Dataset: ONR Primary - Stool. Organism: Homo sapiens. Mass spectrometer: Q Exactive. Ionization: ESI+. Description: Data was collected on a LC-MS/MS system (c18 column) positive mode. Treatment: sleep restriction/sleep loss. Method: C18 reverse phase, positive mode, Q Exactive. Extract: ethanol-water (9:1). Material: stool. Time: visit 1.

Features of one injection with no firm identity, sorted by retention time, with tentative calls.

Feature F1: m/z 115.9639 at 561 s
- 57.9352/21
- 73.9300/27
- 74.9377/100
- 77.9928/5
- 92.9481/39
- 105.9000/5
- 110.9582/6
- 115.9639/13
Likely inorganic or metal-containing ion. Estimated probability 0.80.

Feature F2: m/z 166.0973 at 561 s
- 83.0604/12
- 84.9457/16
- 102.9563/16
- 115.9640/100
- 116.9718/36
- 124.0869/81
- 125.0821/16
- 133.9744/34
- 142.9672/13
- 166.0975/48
The ion is C8H12N3O+. A better scan would help confirm this. Much of the strong signal is not assigned to this ion.

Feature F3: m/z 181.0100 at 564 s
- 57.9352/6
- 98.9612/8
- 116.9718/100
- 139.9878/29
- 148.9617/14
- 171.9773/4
Likely inorganic or metal-containing ion. Estimated probability 0.80.

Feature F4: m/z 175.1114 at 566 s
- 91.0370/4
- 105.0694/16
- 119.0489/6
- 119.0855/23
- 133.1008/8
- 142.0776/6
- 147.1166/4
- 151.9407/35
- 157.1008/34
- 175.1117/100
The ion is C12H15O+. Estimated probability 1.00.
Annotated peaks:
- 175.1117: C12H15O+ (precursor)
- 157.1008: C12H13+ (loss of H2O)
- 147.1166: C11H15+ (loss of CO)
- 142.0776: C11H10+•
- 133.1008: C10H13+ (loss of C2H2O)
- 119.0855: C9H11+ (loss of C3H4O)
- 119.0489: C8H7O+ (loss of C4H8)
- 105.0694: C8H9+ (loss of C4H6O)

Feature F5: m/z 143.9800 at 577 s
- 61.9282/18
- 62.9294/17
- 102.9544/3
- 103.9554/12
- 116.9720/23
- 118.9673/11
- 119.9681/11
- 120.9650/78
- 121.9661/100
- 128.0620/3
Likely inorganic or metal-containing ion. Estimated probability 0.80.

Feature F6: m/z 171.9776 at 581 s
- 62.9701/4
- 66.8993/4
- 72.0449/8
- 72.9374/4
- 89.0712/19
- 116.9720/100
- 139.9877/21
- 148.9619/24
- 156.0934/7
No annotation.

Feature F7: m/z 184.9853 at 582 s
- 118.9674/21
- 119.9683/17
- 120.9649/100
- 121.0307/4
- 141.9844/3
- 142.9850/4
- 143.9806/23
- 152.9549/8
Likely inorganic or metal-containing ion. Estimated probability 0.80.

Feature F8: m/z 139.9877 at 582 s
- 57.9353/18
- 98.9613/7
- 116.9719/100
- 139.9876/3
Likely inorganic or metal-containing ion. Estimated probability 0.80.

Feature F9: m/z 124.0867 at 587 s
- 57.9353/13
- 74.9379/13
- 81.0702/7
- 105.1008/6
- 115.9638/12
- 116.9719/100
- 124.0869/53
Likely inorganic or metal-containing ion. Estimated probability 0.80.

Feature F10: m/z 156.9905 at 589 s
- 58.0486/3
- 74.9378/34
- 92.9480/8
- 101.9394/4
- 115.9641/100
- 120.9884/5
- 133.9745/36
Likely inorganic or metal-containing ion. Estimated probability 0.80.

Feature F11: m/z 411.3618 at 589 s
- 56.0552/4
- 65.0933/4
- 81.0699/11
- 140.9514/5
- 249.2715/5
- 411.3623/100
Ion formula probably C29H47O+.

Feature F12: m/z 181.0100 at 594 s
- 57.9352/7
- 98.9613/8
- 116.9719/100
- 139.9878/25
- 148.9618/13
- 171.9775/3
Likely inorganic or metal-containing ion. Estimated probability 0.80.

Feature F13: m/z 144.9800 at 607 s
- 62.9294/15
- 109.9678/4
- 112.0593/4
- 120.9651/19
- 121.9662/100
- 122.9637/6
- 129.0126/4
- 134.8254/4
Likely inorganic or metal-containing ion. Estimated probability 0.65.

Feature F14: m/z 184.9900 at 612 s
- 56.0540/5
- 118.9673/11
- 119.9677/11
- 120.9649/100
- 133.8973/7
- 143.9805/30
Likely inorganic or metal-containing ion. Estimated probability 0.80.

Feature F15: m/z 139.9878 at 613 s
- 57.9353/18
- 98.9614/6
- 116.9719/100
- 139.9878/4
Likely inorganic or metal-containing ion. Estimated probability 0.80.

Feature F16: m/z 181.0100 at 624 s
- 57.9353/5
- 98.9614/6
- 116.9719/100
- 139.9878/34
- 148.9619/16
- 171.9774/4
Likely inorganic or metal-containing ion. Estimated probability 0.80.

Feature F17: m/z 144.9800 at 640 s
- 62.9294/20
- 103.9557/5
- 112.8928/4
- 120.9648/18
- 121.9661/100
Likely inorganic or metal-containing ion. A better scan would help confirm this. Estimated probability 0.78.

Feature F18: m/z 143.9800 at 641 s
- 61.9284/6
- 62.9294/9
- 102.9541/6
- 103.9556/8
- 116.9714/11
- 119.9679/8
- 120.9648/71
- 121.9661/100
Likely inorganic or metal-containing ion. Estimated probability 0.80.

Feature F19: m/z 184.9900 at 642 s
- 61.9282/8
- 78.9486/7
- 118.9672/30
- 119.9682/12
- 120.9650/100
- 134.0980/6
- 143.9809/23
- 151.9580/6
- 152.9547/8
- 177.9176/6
Likely inorganic or metal-containing ion. Estimated probability 0.80.

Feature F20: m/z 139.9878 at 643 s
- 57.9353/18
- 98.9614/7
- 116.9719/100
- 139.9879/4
Likely inorganic or metal-containing ion. Estimated probability 0.80.

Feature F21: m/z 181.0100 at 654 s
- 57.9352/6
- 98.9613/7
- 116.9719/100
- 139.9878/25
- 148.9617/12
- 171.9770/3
Likely inorganic or metal-containing ion. Estimated probability 0.80.

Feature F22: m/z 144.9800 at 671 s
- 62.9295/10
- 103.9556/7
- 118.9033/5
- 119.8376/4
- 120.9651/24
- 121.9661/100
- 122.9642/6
Likely inorganic or metal-containing ion. Estimated probability 0.80.

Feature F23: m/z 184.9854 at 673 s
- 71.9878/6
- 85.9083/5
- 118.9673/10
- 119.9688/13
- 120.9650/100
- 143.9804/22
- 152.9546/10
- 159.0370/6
Likely inorganic or metal-containing ion. Estimated probability 0.80.

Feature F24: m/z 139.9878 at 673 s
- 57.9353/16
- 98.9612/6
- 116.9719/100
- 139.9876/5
Likely inorganic or metal-containing ion. Estimated probability 0.80.

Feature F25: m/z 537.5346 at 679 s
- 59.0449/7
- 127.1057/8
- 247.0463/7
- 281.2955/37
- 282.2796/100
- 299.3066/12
[M+H]+ of C34H68N2O2; probably N-[2-(hexadecanoylamino)ethyl]hexadecanamide, CCCCCCCCCCCCCCCC(=O)NCCNC(=O)CCCCCCCCCCCCCCC or a near isomer. Class: Fatty Acyls. Estimated probability 0.72.
Candidates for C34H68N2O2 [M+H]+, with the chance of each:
- N-[2-(hexadecanoylamino)ethyl]hexadecanamide, CCCCCCCCCCCCCCCC(=O)NCCNC(=O)CCCCCCCCCCCCCCC: 72%
- 2-hexyl-N-[2-(2-hexyldecanoylamino)ethyl]decanamide, CCCCCCCCC(CCCCCC)C(=O)NCCNC(=O)C(CCCCCC)CCCCCCCC: 4%
- none of these: 24%
Annotated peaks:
- 299.3066: C18H39N2O+
- 282.2796: C18H36NO+
- 281.2955: C18H37N2+

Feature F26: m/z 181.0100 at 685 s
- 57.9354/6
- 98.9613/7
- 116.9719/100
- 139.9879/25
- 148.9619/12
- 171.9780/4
Likely inorganic or metal-containing ion. Estimated probability 0.80.

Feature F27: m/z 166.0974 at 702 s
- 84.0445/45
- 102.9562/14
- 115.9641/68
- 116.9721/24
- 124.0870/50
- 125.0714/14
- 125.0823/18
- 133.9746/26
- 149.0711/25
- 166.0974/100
The ion is C8H12N3O+. A better scan would help confirm this.

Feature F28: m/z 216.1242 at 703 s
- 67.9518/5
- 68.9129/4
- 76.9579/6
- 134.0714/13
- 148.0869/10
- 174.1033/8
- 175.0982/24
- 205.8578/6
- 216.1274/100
Tentative formulas, best first: C11H14N5+ 0.51. Top candidate: [M+H]+ of C11H13N5. If C11H14N5+: fragments: 175.0982 C9H11N4+, 174.1033 C10H12N3+, 148.0869 C8H10N3+, 134.0714 C7H8N3+.

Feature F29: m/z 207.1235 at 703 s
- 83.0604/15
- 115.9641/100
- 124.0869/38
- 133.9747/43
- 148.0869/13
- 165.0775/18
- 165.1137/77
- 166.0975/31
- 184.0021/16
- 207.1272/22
The ion is C10H15N4O+. Estimated probability 0.95.
Annotated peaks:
- 166.0975: C8H12N3O+ (loss of C2H3N)
- 165.1137: C8H13N4+ (loss of C2H2O)
- 165.0775: C7H9N4O+ (loss of C3H6)
- 148.0869: C8H10N3+ (loss of C2H5NO)
- 124.0869: C6H10N3+ (loss of C4H5NO)
- 83.0604: C4H7N2+ (loss of C6H8N2O)

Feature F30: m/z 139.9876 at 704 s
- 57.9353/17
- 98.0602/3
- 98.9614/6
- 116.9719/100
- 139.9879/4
Likely inorganic or metal-containing ion. Estimated probability 0.80.

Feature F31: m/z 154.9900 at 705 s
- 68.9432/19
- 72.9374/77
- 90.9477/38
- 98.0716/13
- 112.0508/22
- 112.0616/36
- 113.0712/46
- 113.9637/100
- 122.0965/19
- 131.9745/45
Likely inorganic or metal-containing ion. A better scan would help confirm this. Estimated probability 0.78.

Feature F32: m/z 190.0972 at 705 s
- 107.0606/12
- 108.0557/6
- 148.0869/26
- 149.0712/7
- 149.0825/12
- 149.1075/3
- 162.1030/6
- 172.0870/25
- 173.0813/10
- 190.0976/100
Ion C10H12N3O+, likely [M+H]+ of C10H11N3O; structure open. Estimated probability 0.78.
Candidates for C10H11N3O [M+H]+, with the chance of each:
- Cc1cc(C)n2c(=O)cc(C)nc2n1 (in silico): 10%
- none of these: 90%
Annotated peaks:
- 190.0976: C10H12N3O+ (precursor)
- 172.0870: C10H10N3+ (loss of H2O)
- 162.1030: C9H12N3+ (loss of CO)
- 149.0825: C9H11NO+•
- 149.0712: C8H9N2O+ (loss of C2H3N)
- 148.0869: C8H10N3+ (loss of C2H2O)
- 108.0557: C5H6N3+ (loss of C5H6O)
- 107.0606: C6H7N2+ (loss of C4H5NO)

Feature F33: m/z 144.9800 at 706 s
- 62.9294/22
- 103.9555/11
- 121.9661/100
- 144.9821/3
Likely inorganic or metal-containing ion. A better scan would help confirm this. Estimated probability 0.78.

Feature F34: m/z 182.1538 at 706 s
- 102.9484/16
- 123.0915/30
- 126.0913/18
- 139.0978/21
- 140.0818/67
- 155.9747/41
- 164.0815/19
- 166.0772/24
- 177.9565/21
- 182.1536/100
Ion formula probably C11H20NO+. This spectrum alone may not be enough to confirm it.
